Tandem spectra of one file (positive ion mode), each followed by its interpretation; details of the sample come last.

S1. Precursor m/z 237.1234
120.0810  999 <C8H10N+>; 121.0650  52 <C8H9O+>; 131.0492  28; 135.0802  25; 145.1005  27; 149.0596  27; 149.0955  33; 163.0746  49; 164.1069  21; 177.0534  20; 177.1031  188 <C10H13N2O+ (C2H4O2 lost)>; 177.1386  64; 180.1019  365 <C10H14NO2+ (C2H3NO lost)>; 191.0704  26; 205.0983  37; 205.1337  214; 213.9222  35; 219.1181  24; 219.1480  29; 237.1235  331 <precursor>
Assignment: [M+H]+ of C12H16N2O3; a weak lead is methyl (2S)-2-[(2-aminoacetyl)amino]-3-phenylpropanoate, COC(=O)C(Cc1ccccc1)NC(=O)CN or something close to it. Likely class: Carboxylic acids and derivatives. Estimated probability 0.52. Observed at 2.4 min.
Candidates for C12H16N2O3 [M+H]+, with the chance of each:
- methyl (2S)-2-[(2-aminoacetyl)amino]-3-phenylpropanoate, COC(=O)C(Cc1ccccc1)NC(=O)CN: 0.52
- not listed: 0.48

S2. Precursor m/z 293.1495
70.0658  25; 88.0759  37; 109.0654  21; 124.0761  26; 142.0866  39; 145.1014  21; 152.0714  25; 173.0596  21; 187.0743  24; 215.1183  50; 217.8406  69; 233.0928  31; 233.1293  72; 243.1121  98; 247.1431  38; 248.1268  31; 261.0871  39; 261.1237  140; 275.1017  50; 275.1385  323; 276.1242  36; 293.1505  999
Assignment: The ion is C15H21N2O4+. Observed at 2.3 min.

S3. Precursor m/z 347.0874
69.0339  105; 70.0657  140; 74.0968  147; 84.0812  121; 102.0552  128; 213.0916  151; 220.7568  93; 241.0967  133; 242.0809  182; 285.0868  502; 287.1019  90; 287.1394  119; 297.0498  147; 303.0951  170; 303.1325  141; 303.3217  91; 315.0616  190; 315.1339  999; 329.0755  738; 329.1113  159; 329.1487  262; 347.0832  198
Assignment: Best ion formula, uncertain: C16H15N2O7+. This ion alone may not settle the call. Observed at 2.4 min.

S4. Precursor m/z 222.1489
68.0502  96 <C4H6N+>; 70.0655  55 <C4H8N+>; 79.0547  54 <C6H7+>; 98.0602  58 <C5H8NO+>; 99.0443  103 <C5H7O2+>; 101.0602  107 <C5H9O2+>; 106.0652  69 <C7H8N+>; 108.0810  150 <C7H10N+>; 122.0968  106 <C8H12N+>; 130.0864  216 <C6H12NO2+ (C7H8 lost)>; 150.0914  264 <C9H12NO+ (C4H8O lost)>; 162.0908  85 <C10H12NO+ (C3H8O lost)>; 162.1272  57 <C11H16N+ (C2H4O2 lost)>; 179.1064  48 <C11H15O2+ (C2H5N lost)>; 186.1491  114; 190.0866  301; 190.1222  72 <C12H16NO+ (CH4O lost)>; 194.1540  53 <C12H20NO+ (CO lost)>; 204.1020  67; 204.1375  61; 219.0166  67; 222.1486  999 <precursor>
Assignment: The ion is C13H20NO2+. Estimated probability 0.99. Observed at 2.4 min.

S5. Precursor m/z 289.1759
69.0703  93 <C5H9+>; 74.0972  43 <C4H12N+>; 83.0495  39; 84.0450  240 <C4H6NO+>; 86.0969  999 <C5H12N+>; 99.0444  44 <C5H7O2+>; 116.0709  364 <C5H10NO2+>; 128.0707  51 <C6H10NO2+>; 144.0656  479 <C6H10NO3+>; 158.0808  82 <C7H12NO3+>; 159.0647  81 <C7H11O4+>; 173.0962  41 <C12H13O+>; 176.0918  989 <C7H14NO4+>; 198.1120  74 <C10H16NO3+ (C3H9NO2 lost)>; 200.0937  138; 215.1085  36; 229.1338  554; 257.0552  45; 257.1284  815; 271.0706  142; 271.1070  92; 271.1435  104
Assignment: Best ion formula, uncertain: C13H25N2O5+. The call may need more than this one scan. Estimated probability 0.80. Observed at 2.3 min.

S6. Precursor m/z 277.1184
97.0651  38 <C6H9O+>; 119.0853  34 <C9H11+>; 124.0762  33 <C7H10NO+>; 130.0646  39 <C9H8N+>; 145.0648  41 <C10H9O+>; 145.1015  47 <C11H13+>; 161.0603  36 <C10H9O2+>; 161.0959  35 <C11H13O+>; 161.1322  36 <C12H17+>; 171.1180  34 <C13H15+>; 185.0711  298 <C11H9N2O+ (C3H8O3 lost)>; 188.1077  37 <C12H14NO+ (C2H3NO3 lost)>; 194.0814  45 <C10H12NO3+ (C4H5NO lost)>; 217.0966  291 <C12H13N2O2+ (C2H4O2 lost)>; 217.1339  186; 231.1119  53; 232.1329  46; 245.0923  163 <C13H13N2O3+ (CH4O lost)>; 245.1280  425; 259.1069  144; 259.1447  75; 277.1179  999 <precursor>
Assignment: Ion C14H17N2O4+, likely [M+H]+ of C14H16N2O4; structure open. Estimated probability 0.91. Observed at 2.4 min.

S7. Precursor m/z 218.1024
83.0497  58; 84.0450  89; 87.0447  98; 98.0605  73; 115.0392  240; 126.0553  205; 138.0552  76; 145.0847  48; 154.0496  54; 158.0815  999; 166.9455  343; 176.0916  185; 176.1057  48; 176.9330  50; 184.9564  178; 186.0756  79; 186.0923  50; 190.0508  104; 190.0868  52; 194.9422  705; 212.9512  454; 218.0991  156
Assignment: Best ion formula, uncertain: C9H16NO5+. Observed at 2.4 min.

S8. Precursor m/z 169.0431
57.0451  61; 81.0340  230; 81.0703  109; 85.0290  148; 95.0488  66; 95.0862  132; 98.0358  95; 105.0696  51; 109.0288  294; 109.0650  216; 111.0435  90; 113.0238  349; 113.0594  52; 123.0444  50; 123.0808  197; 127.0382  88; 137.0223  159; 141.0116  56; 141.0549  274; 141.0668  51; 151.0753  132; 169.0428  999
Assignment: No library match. No formula scored well. Neutral losses: C2H4 to 141.0116. Fragments with one fitting formula: 109.0650 C7H9O+, 105.0696 C8H9+, 81.0703 C6H9+, 81.0340 C5H5O+, 57.0451 C2H5N2+. Observed at 2.3 min.

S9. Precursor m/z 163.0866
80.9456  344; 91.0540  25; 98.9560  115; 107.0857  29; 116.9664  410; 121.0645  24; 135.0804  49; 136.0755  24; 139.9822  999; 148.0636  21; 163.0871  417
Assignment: Best ion formula, uncertain: C9H11N2O+. Much of the strong signal is not assigned to this ion. Observed at 2.4 min.

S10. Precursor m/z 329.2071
58.0658  219 <C3H8N+>; 81.0705  62 <C6H9+>; 84.0814  80 <C5H10N+>; 85.0891  80; 86.0971  28; 93.0703  97 <C7H9+>; 95.0860  78 <C7H11+>; 98.0969  49 <C6H12N+>; 107.0859  76 <C8H11+>; 109.0651  34; 109.1016  26; 121.1016  21; 133.1014  78 <C10H13+>; 135.1170  54 <C10H15+>; 141.0910  34; 151.1121  25; 161.0963  68 <C11H13O+>; 178.1230  36; 196.1697  635 <C12H22NO+>; 241.1910  999 <C13H25N2O2+ (C3H4O3 lost)>; 297.1807  173 <C15H25N2O4+ (CH4O lost)>
Assignment: Best ion formula, uncertain: C16H29N2O5+. This ion alone may not settle the call. Estimated probability 0.74. Observed at 2.4 min.

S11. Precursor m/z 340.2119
70.0658  86 <C4H8N+>; 72.0814  38 <C4H10N+>; 74.0971  164 <C4H12N+>; 88.0400  35 <C3H6NO2+>; 99.0442  82 <C5H7O2+>; 121.0653  56 <C8H9O+>; 127.0389  103 <C6H7O3+>; 133.1017  51 <C10H13+>; 135.0806  340 <C9H11O+>; 149.0951  36; 161.0957  40 <C11H13O+>; 163.0754  184 <C10H11O2+>; 195.1020  37 <C11H15O3+>; 218.8224  95; 220.0973  41; 266.1381  152; 290.1006  42; 304.1195  40; 322.1304  72; 322.1682  35; 322.2018  66 <C18H28NO4+ (H2O lost)>; 340.2109  999 <precursor>
Assignment: Ion C18H30NO5+, likely [M+H]+ of C18H29NO5; structure open. Estimated probability 0.71. Observed at 2.4 min.

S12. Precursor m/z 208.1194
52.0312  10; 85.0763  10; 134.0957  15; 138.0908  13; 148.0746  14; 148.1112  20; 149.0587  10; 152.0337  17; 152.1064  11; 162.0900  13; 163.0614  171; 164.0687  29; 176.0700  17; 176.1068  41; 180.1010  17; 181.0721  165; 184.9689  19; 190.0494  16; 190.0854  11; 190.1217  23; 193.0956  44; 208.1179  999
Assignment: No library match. No formula scored well. Neutral losses: C2H7N to 163.0614. Fragments with one fitting formula: 163.0614 C7H7N4O+, 85.0763 C4H9N2+. Observed at 2.4 min.

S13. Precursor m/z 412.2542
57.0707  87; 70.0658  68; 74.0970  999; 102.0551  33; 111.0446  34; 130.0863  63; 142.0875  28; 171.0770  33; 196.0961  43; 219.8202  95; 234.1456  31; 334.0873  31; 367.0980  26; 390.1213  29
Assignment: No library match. Ranked ion formulas (unconfirmed): C18H38NO9+ (43% of fragment height). Fragments with one fitting formula: 130.0863 C6H12NO2+, 74.0970 C4H12N+. Observed at 2.3 min.

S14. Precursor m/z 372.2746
59.0499  181 <C3H7O+>; 70.0658  56 <C4H8N+>; 74.0970  175 <C4H12N+>; 88.8678  21; 89.0607  27; 98.0604  30 <C5H8NO+>; 101.0601  630 <C5H9O2+>; 102.0557  30 <C4H8NO2+>; 108.1372  21; 109.0650  26 <C7H9O+>; 116.0704  25; 124.0756  21; 126.0550  22; 130.0861  53 <C6H12NO2+>; 131.0340  48 <C5H7O4+>; 138.0545  19; 152.0715  26 <C8H10NO2+>; 165.0545  21; 219.7600  64; 248.0949  20; 270.2016  32; 372.2745  999 <precursor>
Assignment: Ion C20H38NO5+, likely [M+H]+ of C20H37NO5; structure open. Estimated probability 0.73. Observed at 2.4 min.
Candidates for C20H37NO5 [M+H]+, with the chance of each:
- 2-(pentadecanoylamino)pentanedioic acid, CCCCCCCCCCCCCCC(=O)NC(CCC(=O)O)C(=O)O (in silico): 0.16
- not listed: 0.84

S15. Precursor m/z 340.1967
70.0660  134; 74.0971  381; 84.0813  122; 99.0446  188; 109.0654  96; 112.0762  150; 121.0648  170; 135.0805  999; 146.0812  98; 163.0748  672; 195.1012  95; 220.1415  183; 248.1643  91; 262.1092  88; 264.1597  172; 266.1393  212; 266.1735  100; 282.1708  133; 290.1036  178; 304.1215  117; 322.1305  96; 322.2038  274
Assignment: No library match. No formula scored well. Fragments with one fitting formula: 146.0812 C6H12NO3+, 135.0805 C9H11O+, 121.0648 C8H9O+, 112.0762 C6H10NO+, 109.0654 C7H9O+, 99.0446 C5H7O2+, 84.0813 C5H10N+, 74.0971 C4H12N+. Observed at 2.4 min.

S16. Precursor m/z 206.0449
116.0527  32; 132.0440  34; 150.0911  24; 174.0915  36; 177.0780  26; 178.0499  999 <C9H8NO3+ (CO lost)>; 178.1227  56; 188.0700  23; 188.1062  28; 206.0448  683 <precursor>
Assignment: Best ion formula, uncertain: C10H8NO4+. The call may need more than this one scan. Estimated probability 0.76. Observed at 2.4 min.
Candidates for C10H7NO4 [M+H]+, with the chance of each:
- xanthurenic acid, O=C(O)c1cc(O)c2cccc(O)c2n1: 0.41
- 6-hydroxykynurenic acid, O=C(O)c1cc(=O)c2cc(O)ccc2[nH]1: 0.03
- not listed: 0.56

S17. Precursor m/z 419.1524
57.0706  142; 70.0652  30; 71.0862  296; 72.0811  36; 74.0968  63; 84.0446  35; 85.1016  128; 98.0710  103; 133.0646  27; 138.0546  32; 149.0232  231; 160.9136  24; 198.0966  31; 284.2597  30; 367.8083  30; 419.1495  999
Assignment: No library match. No formula scored well. Fragments with one fitting formula: 149.0232 C8H5O3+, 85.1016 C6H13+, 84.0446 C4H6NO+, 74.0968 C4H12N+, 72.0811 C4H10N+, 70.0652 C4H8N+. Commonly read as 149.0232 (phthalate), though other structures fit. Observed at 2.3 min.

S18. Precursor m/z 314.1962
57.0581  15; 70.0660  18 <C4H8N+>; 74.0971  25 <C4H12N+>; 84.0813  178 <C5H10N+>; 85.0895  16; 86.0969  10 <C5H12N+>; 87.0446  17 <C4H7O2+>; 98.0605  10 <C5H8NO+>; 101.0605  10 <C5H9O2+>; 110.0606  9 <C6H8NO+>; 112.0762  20 <C6H10NO+>; 124.0762  12 <C7H10NO+>; 148.0758  14 <C9H10NO+>; 152.0705  10 <C8H10NO2+>; 157.0764  12; 172.0969  73 <C8H14NO3+>; 180.1027  12 <C10H14NO2+>; 208.0972  12; 210.1852  108 <C13H24NO+>; 222.1127  10; 250.1075  14; 314.1974  999 <precursor>
Assignment: Ion C16H28NO5+, likely [M+H]+ of C16H27NO5; structure open. Estimated probability 0.73. Observed at 2.4 min.

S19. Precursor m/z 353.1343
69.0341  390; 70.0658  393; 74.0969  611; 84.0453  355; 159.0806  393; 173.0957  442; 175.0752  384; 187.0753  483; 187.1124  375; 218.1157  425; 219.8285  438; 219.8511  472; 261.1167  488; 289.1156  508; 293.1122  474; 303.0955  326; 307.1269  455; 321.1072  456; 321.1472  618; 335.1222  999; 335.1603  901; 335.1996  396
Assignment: Best ion formula, uncertain: C16H21N2O7+. This ion alone may not settle the call. Observed at 2.4 min.

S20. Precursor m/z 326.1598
74.0971  57 <C4H12N+>; 80.0501  111 <C5H6N+>; 85.0653  242 <C5H9O+>; 88.0398  870 <C3H6NO2+>; 105.0703  57 <C8H9+>; 119.0860  52 <C9H11+>; 127.0755  101 <C7H11O2+>; 132.0809  64 <C9H10N+>; 147.0807  74 <C10H11O+>; 160.0756  51 <C10H10NO+>; 165.0909  89 <C10H13O2+>; 174.0914  177 <C11H12NO+>; 175.0752  198 <C11H11O2+>; 177.0909  55 <C11H13O2+>; 192.1019  132 <C11H14NO2+>; 202.0862  129; 206.1177  182 <C12H16NO2+>; 207.1018  197 <C12H15O3+>; 234.1120  100 <C13H16NO3+ (C3H8O3 lost)>; 252.1230  114 <C13H18NO4+ (C3H6O2 lost)>; 266.1388  417 <C14H20NO4+ (C2H4O2 lost)>; 326.1595  999 <precursor>
Assignment: Ion C16H24NO6+, likely [M+H]+ of C16H23NO6; structure open. Estimated probability 0.85. Observed at 2.3 min.

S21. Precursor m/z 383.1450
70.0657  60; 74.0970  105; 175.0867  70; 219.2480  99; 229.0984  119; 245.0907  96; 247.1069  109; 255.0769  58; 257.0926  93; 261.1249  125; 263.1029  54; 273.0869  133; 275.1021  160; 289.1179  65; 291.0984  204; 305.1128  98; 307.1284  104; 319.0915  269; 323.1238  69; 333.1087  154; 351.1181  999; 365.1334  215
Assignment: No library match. No formula scored well. Fragments with one fitting formula: 74.0970 C4H12N+, 70.0657 C4H8N+. Observed at 2.3 min.

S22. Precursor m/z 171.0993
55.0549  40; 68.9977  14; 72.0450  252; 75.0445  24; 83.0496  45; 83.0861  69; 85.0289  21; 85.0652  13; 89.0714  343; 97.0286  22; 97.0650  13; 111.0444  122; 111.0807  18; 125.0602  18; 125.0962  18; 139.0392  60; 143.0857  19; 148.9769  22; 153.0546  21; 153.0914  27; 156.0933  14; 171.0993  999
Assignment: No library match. No formula scored well. Fragments with one fitting formula: 125.0602 C7H9O2+, 111.0444 C6H7O2+, 97.0286 C5H5O2+, 75.0445 C3H7O2+. Observed at 2.3 min.

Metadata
Source given for the study: environmental samples
Acquired on: Q Exactive HF
Preparation in this study: Seawater extracted on PPL solid phase cartridges; algal tissue extracts; LC-MS/MS on Q Exactive HF.
Run details: water position: Benthos; extract: PPL solid phase extraction; setting: kelp forest site 1; material: seawater dissolved organic matter
Study: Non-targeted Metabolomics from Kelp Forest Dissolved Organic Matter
